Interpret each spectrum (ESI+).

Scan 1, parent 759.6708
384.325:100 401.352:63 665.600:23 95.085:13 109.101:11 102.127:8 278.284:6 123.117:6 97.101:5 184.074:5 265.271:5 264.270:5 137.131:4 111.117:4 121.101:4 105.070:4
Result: Candidate ion formulas, none certain: C44H92N2O5P+ 0.20; C51H87N2O2+ 0.10. By mass alone: 123.117 C9H15+, 109.101 C8H13+, 102.127 C6H16N+, 97.101 C7H13+, 95.085 C7H11+. tR 29.3 min.

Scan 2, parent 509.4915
509.491:100[precursor] 95.085:19[C7H11+] 97.101:19[C7H13+] 283.262:19[C18H35O2+] 109.101:17[C8H13+] 111.116:16[C8H15+] 137.132:9[C10H17+] 99.116:9[C7H15+] 123.116:7[C9H15+] 225.222:5 243.230:5 113.133:5[C8H17+] 151.148:5[C11H19+] 127.148:4[C9H19+] 125.133:4[C9H17+] 141.164:4[C10H21+] 436.980:3 204.137:2 318.891:2 240.243:2 96.006:2 116.142:2 367.430:2 450.441:2 331.700:2
Result: Best ion formula, uncertain: C33H65O3+. Possibly formed in the source. tR 29.3 min.

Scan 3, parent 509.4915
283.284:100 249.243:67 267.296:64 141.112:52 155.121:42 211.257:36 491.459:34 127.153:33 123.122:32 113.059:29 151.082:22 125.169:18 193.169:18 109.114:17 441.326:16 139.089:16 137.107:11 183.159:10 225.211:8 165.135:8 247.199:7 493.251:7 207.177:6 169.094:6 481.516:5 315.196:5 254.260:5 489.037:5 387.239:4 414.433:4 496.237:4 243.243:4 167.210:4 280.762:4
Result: Best ion formula, uncertain: C33H65O3+. A better scan would help confirm this. Some main peaks are unassigned, so the spectrum may be mixed. tR 29.3 min.

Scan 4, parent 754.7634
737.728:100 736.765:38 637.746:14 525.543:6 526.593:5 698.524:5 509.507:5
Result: Best ion formula, uncertain: C48H100NO4+. tR 29.3 min.

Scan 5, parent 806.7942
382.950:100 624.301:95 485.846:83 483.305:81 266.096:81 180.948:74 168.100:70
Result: Best ion formula, uncertain: C52H104NO4+. A better scan would help confirm this. tR 29.3 min.

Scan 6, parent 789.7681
95.085:100[C7H11+] 97.101:100[C7H13+] 109.101:81[C8H13+] 111.117:60[C8H15+] 123.117:50[C9H15+] 125.132:28[C9H17+] 137.132:27[C10H17+] 187.076:18 151.148:18[C11H19+] 165.164:15 592.441:14 149.132:13[C11H17+] 552.985:12 533.593:12 239.984:12 436.250:12 315.778:12 107.009:11 170.932:11 123.045:10
Result: Best ion formula, uncertain: C52H101O4+. Another ion of the same compound would help confirm this. tR 29.3 min.

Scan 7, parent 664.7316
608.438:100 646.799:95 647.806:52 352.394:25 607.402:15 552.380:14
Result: Likely inorganic or metal-containing ion. A better scan would help confirm this. tR 29.3 min.

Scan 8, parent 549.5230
97.101:100[C7H13+] 111.116:49[C8H15+] 95.085:36[C7H11+] 109.101:31[C8H13+] 357.205:24 123.117:16[C9H15+] 135.116:14[C10H15+] 121.101:11[C9H13+] 125.132:10[C9H17+] 137.132:9[C10H17+] 311.294:8[C20H39O2+] 149.132:7[C11H17+] 291.159:6 341.212:5 151.148:5[C11H19+] 107.085:5[C8H11+] 163.148:4[C12H19+]
Result: Best ion formula, uncertain: C36H69O3+. tR 29.3 min.

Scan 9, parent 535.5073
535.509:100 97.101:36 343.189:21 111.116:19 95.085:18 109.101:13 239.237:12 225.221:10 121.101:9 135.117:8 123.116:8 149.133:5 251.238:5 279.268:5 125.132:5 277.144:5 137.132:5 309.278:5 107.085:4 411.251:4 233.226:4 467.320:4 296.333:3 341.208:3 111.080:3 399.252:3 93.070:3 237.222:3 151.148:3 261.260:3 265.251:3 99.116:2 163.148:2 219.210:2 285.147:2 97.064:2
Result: By mass alone: 163.148 C12H19+, 151.148 C11H19+, 149.133 C11H17+, 137.132 C10H17+, 135.117 C10H15+, 125.132 C9H17+, 123.116 C9H15+, 121.101 C9H13+, 111.116 C8H15+, 111.080 C7H11O+, 109.101 C8H13+, 107.085 C8H11+, 99.116 C7H15+, 97.101 C7H13+, 95.085 C7H11+, 93.070 C7H9+. tR 29.3 min.

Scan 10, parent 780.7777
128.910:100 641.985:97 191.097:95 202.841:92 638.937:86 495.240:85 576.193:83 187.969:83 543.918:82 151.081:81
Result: Best ion formula, uncertain: C50H102NO4+. A better scan would help confirm this. tR 29.4 min.

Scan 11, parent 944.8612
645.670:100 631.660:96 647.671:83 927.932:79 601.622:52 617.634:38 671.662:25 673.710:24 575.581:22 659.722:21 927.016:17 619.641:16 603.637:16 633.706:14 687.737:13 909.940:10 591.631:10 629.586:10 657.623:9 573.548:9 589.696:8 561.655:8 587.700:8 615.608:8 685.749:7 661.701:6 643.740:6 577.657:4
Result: Best ion formula, uncertain: C60H114NO6+. tR 29.4 min.

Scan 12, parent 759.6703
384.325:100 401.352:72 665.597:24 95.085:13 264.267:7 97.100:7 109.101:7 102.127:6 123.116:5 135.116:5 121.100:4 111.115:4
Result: Candidate ion formulas, none certain: C44H92N2O5P+ 0.12; C46H87N4O4+ 0.09. By mass alone: 109.101 C8H13+, 102.127 C6H16N+, 97.100 C7H13+, 95.085 C7H11+. tR 29.4 min.

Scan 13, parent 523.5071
523.510:100[precursor] 95.085:18[C7H11+] 109.101:17[C8H13+] 97.101:15[C7H13+] 111.116:11[C8H15+] 123.117:11[C9H15+] 297.278:9[C19H37O2+] 137.133:8[C10H17+] 99.116:6[C7H15+] 283.263:6[C18H35O2+] 239.236:5[C16H31O+] 151.148:4[C11H19+] 125.132:4[C9H17+] 257.247:3[C16H33O2+] 127.147:3[C9H19+] 221.225:2[C16H29+] 113.132:2[C8H17+] 155.179:2[C11H23+] 225.218:2 432.525:2 207.212:2 453.228:2 153.958:1 278.096:1 91.969:1 291.721:1
Result: Best ion formula, uncertain: C34H67O3+. A better scan would help confirm this. tR 29.4 min.

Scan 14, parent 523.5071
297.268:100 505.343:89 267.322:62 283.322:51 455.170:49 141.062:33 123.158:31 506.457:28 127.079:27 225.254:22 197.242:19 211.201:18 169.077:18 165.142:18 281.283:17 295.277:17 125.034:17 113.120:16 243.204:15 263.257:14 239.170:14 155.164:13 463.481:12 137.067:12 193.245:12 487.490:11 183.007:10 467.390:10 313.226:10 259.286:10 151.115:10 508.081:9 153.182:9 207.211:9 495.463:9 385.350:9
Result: Best ion formula, uncertain: C34H67O3+. A better scan would help confirm this. tR 29.4 min.

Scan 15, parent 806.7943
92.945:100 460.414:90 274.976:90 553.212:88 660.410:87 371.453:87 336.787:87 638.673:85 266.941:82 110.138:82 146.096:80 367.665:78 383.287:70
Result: Best ion formula, uncertain: C52H104NO4+. A better scan would help confirm this. tR 29.4 min.

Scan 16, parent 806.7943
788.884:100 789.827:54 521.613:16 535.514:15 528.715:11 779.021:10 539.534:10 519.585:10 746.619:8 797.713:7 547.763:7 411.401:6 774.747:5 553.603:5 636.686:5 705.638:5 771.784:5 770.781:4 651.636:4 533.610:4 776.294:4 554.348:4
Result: Best ion formula, uncertain: C52H104NO4+. A better scan would help confirm this. tR 29.4 min.

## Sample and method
Source given for the study: soil microbial community
MS platform: LTQ Orbitrap Velos Pro
Study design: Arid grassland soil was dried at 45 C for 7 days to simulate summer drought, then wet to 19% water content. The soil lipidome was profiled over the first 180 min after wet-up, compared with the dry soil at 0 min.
Sample metadata: material: arid grassland soil; method: LC-MS/MS positive mode, reversed-phase lipidomics; treatment: rewetting with water to 19% gravimetric water; time: 90 min after wet-up
Data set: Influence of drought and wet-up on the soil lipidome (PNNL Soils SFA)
Keywords: soil lipidomics, drought, wet-up
